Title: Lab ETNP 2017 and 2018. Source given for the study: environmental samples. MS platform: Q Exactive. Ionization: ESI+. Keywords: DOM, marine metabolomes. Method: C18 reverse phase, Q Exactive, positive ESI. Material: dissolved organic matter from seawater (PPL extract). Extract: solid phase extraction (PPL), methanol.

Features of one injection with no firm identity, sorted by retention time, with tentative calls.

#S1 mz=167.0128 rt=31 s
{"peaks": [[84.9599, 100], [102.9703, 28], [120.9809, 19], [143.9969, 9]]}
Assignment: Likely inorganic or metal-containing ion. Estimated probability 0.80.

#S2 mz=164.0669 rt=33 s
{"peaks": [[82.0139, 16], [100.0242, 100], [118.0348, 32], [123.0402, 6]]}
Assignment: Reads as magnesium adduct ion (MgC6H10N3O+). Estimated probability 0.56.

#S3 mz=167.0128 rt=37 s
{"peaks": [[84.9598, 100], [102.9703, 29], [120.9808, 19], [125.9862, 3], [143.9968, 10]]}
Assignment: Likely inorganic or metal-containing ion. Estimated probability 0.80.

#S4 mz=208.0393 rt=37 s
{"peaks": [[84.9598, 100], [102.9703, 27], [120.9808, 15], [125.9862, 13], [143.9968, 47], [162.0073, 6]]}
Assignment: Reads as calcium adduct ion (CaC7H10N3O2+). Estimated probability 0.80.

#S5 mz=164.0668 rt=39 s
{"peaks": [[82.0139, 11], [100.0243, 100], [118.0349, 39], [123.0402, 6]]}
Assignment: Reads as magnesium adduct ion (MgC6H10N3O+). Estimated probability 0.56.

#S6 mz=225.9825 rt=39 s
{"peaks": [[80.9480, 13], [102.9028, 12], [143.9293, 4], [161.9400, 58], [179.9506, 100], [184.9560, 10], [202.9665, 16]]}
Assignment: Likely inorganic or metal-containing ion. Estimated probability 0.80.

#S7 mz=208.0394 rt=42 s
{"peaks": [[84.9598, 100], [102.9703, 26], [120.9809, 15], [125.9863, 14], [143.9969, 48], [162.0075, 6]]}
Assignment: Reads as calcium adduct ion (CaC7H10N3O2+). Estimated probability 0.80.

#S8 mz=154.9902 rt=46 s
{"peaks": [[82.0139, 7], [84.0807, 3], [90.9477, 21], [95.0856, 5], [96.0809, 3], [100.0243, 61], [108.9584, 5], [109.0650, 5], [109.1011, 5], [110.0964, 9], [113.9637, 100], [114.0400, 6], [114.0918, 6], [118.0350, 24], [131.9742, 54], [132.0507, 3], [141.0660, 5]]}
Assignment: Reads as iron adduct ion (FeC4H7N2O+). Estimated probability 0.89.

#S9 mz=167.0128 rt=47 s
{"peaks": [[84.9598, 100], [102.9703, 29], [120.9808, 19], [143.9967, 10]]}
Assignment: Likely inorganic or metal-containing ion. Estimated probability 0.80.

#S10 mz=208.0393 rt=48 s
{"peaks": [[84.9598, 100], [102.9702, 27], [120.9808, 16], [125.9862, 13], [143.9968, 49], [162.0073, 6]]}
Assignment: Reads as calcium adduct ion (CaC7H10N3O2+). Estimated probability 0.80.

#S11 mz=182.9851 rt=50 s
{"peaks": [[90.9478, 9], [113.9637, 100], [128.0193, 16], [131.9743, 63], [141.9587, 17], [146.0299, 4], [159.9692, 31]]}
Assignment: Reads as iron adduct ion (FeC5H7N2O2+). This scan alone may not settle the call. Estimated probability 0.89.

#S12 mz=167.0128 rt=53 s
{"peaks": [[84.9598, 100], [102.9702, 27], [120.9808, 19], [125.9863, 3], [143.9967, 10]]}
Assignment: Likely inorganic or metal-containing ion. Estimated probability 0.80.

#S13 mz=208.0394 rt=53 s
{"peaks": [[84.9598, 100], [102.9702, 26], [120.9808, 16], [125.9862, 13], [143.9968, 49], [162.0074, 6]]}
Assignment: Reads as calcium adduct ion (CaC7H10N3O2+). Estimated probability 0.80.

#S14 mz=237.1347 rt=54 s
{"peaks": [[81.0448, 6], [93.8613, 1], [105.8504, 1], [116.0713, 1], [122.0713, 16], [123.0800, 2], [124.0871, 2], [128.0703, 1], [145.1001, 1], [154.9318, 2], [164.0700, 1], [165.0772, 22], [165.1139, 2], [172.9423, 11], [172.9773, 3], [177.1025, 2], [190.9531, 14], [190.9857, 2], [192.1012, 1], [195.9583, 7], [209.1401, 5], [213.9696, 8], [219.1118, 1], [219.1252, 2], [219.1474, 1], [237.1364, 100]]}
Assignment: Precursor loses CO to 209.1401. By mass alone: 165.1139 C8H13N4+, 124.0871 C6H10N3+, 122.0713 C6H8N3+, 81.0448 C4H5N2+. No confident formula. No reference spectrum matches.

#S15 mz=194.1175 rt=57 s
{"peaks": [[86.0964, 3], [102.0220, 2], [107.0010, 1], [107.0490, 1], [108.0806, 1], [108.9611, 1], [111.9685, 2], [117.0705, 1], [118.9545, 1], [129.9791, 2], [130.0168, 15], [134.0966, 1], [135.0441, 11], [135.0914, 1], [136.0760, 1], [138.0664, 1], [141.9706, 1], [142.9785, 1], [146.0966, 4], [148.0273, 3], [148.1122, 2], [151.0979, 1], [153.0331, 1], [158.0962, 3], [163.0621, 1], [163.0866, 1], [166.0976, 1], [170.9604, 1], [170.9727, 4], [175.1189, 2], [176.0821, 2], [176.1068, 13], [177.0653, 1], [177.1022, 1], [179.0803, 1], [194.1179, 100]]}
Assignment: Likely formula C11H15NO2 ([M+H]+, ion C11H16NO2+). Estimated probability 0.82.
Peaks:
86.0964 C5H12N+ (loss of C6H4O2)
107.0490 C7H7O+ (loss of C4H9NO)
108.0806 C7H10N+ (loss of C4H6O2)
117.0705 C9H9+ (loss of C2H7NO2)
134.0966 C9H12N+ (loss of C2H4O2)
135.0441 C8H7O2+ (loss of C3H9N)
136.0760 C8H10NO+ (loss of C3H6O)
146.0966 C10H12N+ (loss of CH4O2)
148.1122 C10H14N+ (loss of CH2O2)
158.0962 C11H12N+ (loss of 2 H2O)
176.1068 C11H14NO+ (loss of H2O)
194.1179 C11H16NO2+ precursor

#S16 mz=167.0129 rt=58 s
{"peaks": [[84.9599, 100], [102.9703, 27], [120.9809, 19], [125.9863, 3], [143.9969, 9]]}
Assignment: Likely inorganic or metal-containing ion. Estimated probability 0.80.
